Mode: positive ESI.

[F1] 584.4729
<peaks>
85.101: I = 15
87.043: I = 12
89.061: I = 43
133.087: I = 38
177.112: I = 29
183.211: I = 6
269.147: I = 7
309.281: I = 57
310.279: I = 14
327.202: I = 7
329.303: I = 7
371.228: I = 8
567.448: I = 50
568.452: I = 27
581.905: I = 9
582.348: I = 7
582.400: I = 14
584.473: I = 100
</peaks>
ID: Ion formula probably C30H66NO9+. Elutes at 7.1 min.

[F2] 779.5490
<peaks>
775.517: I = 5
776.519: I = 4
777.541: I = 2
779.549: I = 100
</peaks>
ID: Ion formula probably C39H80NaO13+. Another ion of the same compound would help confirm this. Elutes at 7.1 min.

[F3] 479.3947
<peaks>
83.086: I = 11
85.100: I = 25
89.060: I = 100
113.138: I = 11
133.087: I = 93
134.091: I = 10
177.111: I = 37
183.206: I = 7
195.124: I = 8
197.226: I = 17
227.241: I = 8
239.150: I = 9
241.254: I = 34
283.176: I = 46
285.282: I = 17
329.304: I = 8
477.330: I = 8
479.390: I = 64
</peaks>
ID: Fragments with one fitting formula: 89.060 C4H9O2+, 83.086 C6H11+. Elutes at 7.1 min.

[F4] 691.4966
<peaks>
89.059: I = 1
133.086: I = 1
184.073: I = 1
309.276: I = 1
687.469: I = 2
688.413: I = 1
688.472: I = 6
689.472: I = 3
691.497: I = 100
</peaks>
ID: Fragments with one fitting formula: 89.059 C4H9O2+. Elutes at 7.2 min.

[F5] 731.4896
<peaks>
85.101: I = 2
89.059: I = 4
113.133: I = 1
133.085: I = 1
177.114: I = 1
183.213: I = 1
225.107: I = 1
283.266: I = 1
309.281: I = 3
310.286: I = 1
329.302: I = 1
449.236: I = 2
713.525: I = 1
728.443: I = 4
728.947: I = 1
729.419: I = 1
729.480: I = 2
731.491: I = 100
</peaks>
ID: Fragments with one fitting formula: 89.059 C4H9O2+, 85.101 C6H13+. Elutes at 7.2 min.

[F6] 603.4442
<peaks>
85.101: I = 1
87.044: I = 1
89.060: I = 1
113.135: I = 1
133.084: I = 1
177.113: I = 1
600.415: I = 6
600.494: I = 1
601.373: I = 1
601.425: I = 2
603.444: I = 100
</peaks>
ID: Ion formula probably C31H64NaO9+. Another ion of the same compound would help confirm this. Elutes at 7.2 min.

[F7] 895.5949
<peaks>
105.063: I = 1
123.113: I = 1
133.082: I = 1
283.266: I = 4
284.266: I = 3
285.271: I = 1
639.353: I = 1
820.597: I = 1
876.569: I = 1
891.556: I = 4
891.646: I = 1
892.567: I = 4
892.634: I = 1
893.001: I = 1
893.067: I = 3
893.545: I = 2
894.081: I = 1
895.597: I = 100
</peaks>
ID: Ion formula probably C44H88NaO16+. Another ion of the same compound would help confirm this. Elutes at 7.2 min.

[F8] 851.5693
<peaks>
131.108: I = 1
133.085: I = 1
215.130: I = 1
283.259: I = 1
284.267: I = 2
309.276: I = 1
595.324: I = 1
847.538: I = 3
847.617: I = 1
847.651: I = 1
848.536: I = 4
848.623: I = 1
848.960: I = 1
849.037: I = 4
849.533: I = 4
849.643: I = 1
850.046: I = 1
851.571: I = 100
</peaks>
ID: Ion formula probably C42H84NaO15+. Another ion of the same compound would help confirm this. Elutes at 7.2 min.

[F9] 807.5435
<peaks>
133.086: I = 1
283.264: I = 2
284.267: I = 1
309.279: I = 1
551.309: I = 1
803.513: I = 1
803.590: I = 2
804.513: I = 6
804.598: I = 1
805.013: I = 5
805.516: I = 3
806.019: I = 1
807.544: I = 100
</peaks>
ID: Ion formula probably C40H80NaO14+. Another ion of the same compound would help confirm this. Elutes at 7.3 min.

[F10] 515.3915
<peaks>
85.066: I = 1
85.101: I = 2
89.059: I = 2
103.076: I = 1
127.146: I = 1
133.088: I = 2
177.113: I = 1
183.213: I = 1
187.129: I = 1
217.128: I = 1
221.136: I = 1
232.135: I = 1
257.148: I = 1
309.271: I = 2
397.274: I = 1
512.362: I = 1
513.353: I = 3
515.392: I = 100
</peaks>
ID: Ion formula probably C27H56NaO7+. A better scan would help confirm this. Elutes at 7.3 min.

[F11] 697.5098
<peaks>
89.061: I = 6
133.086: I = 8
177.110: I = 5
283.222: I = 2
283.264: I = 100 = C18H35O2+
284.268: I = 21
309.277: I = 4
693.503: I = 3
694.447: I = 4
694.497: I = 3
694.934: I = 2
695.438: I = 5
697.506: I = 13 = precursor
</peaks>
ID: Ion formula probably C36H73O12+. Another ion of the same compound would help confirm this. (p = 0.81). Elutes at 7.3 min.

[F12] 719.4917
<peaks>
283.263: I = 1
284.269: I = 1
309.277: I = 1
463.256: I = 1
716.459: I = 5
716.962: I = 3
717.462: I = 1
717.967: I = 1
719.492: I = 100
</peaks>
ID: Ion formula probably C36H72NaO12+. Elutes at 7.3 min.

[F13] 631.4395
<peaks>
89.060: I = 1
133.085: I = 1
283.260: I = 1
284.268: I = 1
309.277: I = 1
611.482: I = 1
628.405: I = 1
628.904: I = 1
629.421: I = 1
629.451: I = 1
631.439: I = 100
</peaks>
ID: Ion formula probably C32H64NaO10+. Elutes at 7.3 min.

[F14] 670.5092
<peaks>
89.057: I = 4
133.085: I = 10
177.113: I = 5
184.073: I = 3
215.125: I = 5
221.141: I = 3
283.263: I = 100 = C18H35O2+
284.266: I = 17
285.279: I = 3
309.278: I = 4 = C20H37O2+
371.225: I = 2
419.223: I = 6
609.453: I = 4
653.482: I = 15 = C34H69O11+ loss of NH3
654.488: I = 7
667.443: I = 4
668.409: I = 4
670.510: I = 46 = precursor
</peaks>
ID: [M+NH4]+ of C34H68O11; a weak lead is CCCCCCCCCCCCCCCC(=O)OCCOCCOCCOCCOCCOCCOCCOCCOCCO or something close to it. (p = 0.67). Elutes at 7.3 min.
Chance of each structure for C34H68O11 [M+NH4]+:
  CCCCCCCCCCCCCCCC(=O)OCCOCCOCCOCCOCCOCCOCCOCCOCCO (67%)
  something else (33%)

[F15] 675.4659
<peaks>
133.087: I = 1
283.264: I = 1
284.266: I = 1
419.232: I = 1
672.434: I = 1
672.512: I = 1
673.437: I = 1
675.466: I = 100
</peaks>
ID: Ion formula probably C34H68NaO11+. A better scan would help confirm this. Elutes at 7.3 min.

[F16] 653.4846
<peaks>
89.060: I = 5 = C4H9O2+
133.087: I = 10
177.113: I = 6
283.263: I = 100 = C18H35O2+
284.265: I = 21
285.276: I = 3
309.279: I = 4
650.424: I = 3
653.483: I = 13 = precursor
</peaks>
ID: Ion formula probably C34H69O11+. A better scan would help confirm this. (p = 0.78). Elutes at 7.3 min.
Chance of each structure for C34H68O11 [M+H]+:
  CCCCCCCCCCCCCCCC(=O)OCCOCCOCCOCCOCCOCCOCCOCCOCCO (10%)
  something else (90%)

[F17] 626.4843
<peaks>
89.060: I = 9 = C4H9O2+
133.086: I = 6
177.111: I = 6
215.128: I = 4
283.263: I = 100 = C18H35O2+
284.267: I = 25
285.274: I = 4
309.277: I = 3
371.226: I = 3
375.199: I = 4
541.008: I = 4
565.430: I = 3
609.461: I = 13
610.464: I = 5
611.470: I = 2
623.030: I = 42
624.030: I = 11
626.484: I = 35 = precursor
</peaks>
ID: [M+NH4]+ of C32H64O10; a weak lead is CCCCCCCCCCCCCCCC(=O)OCCOCCOCCOCCOCCOCCOCCOCCO or something close to it. Class: Fatty Acyls. (p = 0.70). Elutes at 7.3 min.
Chance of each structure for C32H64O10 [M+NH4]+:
  CCCCCCCCCCCCCCCC(=O)OCCOCCOCCOCCOCCOCCOCCOCCO (70%)
  something else (30%)

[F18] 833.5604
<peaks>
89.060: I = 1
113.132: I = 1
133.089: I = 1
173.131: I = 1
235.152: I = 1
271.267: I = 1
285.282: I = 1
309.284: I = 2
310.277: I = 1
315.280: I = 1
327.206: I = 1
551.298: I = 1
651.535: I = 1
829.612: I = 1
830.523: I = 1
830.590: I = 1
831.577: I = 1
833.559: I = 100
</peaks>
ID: Fragments with one fitting formula: 113.132 C8H17+, 89.060 C4H9O2+. Elutes at 7.4 min.

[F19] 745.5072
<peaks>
85.102: I = 1 = C6H13+
89.060: I = 1 = C4H9O2+
133.089: I = 1
215.129: I = 1
283.262: I = 1 = C18H35O2+
309.277: I = 2 = C18H38NaO2+
310.285: I = 1
311.288: I = 1
463.249: I = 2 = C20H40NaO10+
483.359: I = 1
742.545: I = 1
745.507: I = 100 = precursor
</peaks>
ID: Ion formula probably C38H74NaO12+. (p = 0.63). Elutes at 7.4 min.
Chance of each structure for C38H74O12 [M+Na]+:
  CCCCCCCCC=CCCCCCCCC(=O)OCCOCCOCCOCCOCCOCCOCCOCCOCCOCCO (in silico) (22%)
  something else (78%)

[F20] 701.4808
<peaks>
89.060: I = 1 = C4H9O2+
133.085: I = 1
177.110: I = 1
215.129: I = 1
309.279: I = 4 = C20H37O2+
310.281: I = 1
311.291: I = 1
419.227: I = 1 = C20H35O9+
698.528: I = 1
699.465: I = 1
701.481: I = 100 = precursor
</peaks>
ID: [M+Na]+ of C36H70O11; a weak lead is CCCCCCCCC=CCCCCCCCC(=O)OCCOCCOCCOCCOCCOCCOCCOCCOCCO or something close to it. (p = 0.53). Elutes at 7.4 min.
Chance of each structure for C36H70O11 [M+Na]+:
  CCCCCCCCC=CCCCCCCCC(=O)OCCOCCOCCOCCOCCOCCOCCOCCOCCO (53%)
  something else (47%)

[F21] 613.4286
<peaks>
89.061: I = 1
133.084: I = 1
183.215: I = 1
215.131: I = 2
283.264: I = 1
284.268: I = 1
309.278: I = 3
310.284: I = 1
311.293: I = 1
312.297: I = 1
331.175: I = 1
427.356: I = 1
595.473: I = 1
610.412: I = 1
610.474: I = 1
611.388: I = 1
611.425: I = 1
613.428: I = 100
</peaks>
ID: Likely formula C32H62O9 ([M+Na]+, ion C32H62NaO9+). Elutes at 7.5 min.

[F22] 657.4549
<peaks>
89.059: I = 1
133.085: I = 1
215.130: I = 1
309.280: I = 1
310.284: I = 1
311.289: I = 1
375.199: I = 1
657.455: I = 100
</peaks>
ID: Composition C34H66NaO10+; not identified further. A better scan would help confirm this. Elutes at 7.5 min.

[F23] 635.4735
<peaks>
89.061: I = 2
133.085: I = 12
177.112: I = 4
215.129: I = 5
221.138: I = 3
309.279: I = 100 = C20H37O2+
310.283: I = 22
311.288: I = 7
631.726: I = 2
632.439: I = 7
632.475: I = 11
633.442: I = 6
635.466: I = 10 = precursor
</peaks>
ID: [M+H]+ of C34H66O10; a weak lead is CCCCCCCCC=CCCCCCCCC(=O)OCCOCCOCCOCCOCCOCCOCCOCCO or something close to it. Class: Fatty Acyls. A better scan would help confirm this. (p = 0.60). Elutes at 7.5 min.
Chance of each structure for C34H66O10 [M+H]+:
  CCCCCCCCC=CCCCCCCCC(=O)OCCOCCOCCOCCOCCOCCOCCOCCO (60%)
  something else (40%)

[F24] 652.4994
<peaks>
89.060: I = 4
99.116: I = 3
133.085: I = 6
184.074: I = 3
215.127: I = 4 = C11H19O4+
247.243: I = 3
309.279: I = 100 = C20H37O2+
310.283: I = 22
311.294: I = 9 = C20H39O2+
375.200: I = 4
635.471: I = 14 = C34H67O10+ loss of NH3
636.467: I = 4
649.435: I = 5
649.940: I = 3
650.420: I = 9
650.467: I = 3
650.917: I = 4
652.503: I = 29 = precursor
</peaks>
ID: [M+NH4]+ of C34H66O10; a weak lead is CCCCCCCCC=CCCCCCCCC(=O)OCCOCCOCCOCCOCCOCCOCCOCCO or something close to it. Class: Fatty Acyls. (p = 0.56). Elutes at 7.5 min.
Chance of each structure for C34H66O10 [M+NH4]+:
  CCCCCCCCC=CCCCCCCCC(=O)OCCOCCOCCOCCOCCOCCOCCOCCO (56%)
  something else (44%)

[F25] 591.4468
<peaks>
89.060: I = 7
133.085: I = 6
177.114: I = 3
309.279: I = 100 = C20H37O2+
310.286: I = 24
311.290: I = 6
588.449: I = 9
589.384: I = 2
589.426: I = 4
591.449: I = 6 = precursor
</peaks>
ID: Likely formula C32H62O9 ([M+H]+, ion C32H63O9+). (p = 0.84). Elutes at 7.5 min.
Chance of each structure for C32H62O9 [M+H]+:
  CCCCCCCCC=CCCCCCCCC(=O)OCCOCCOCCOCCOCCOCCOCCO (in silico) (18%)
  something else (82%)
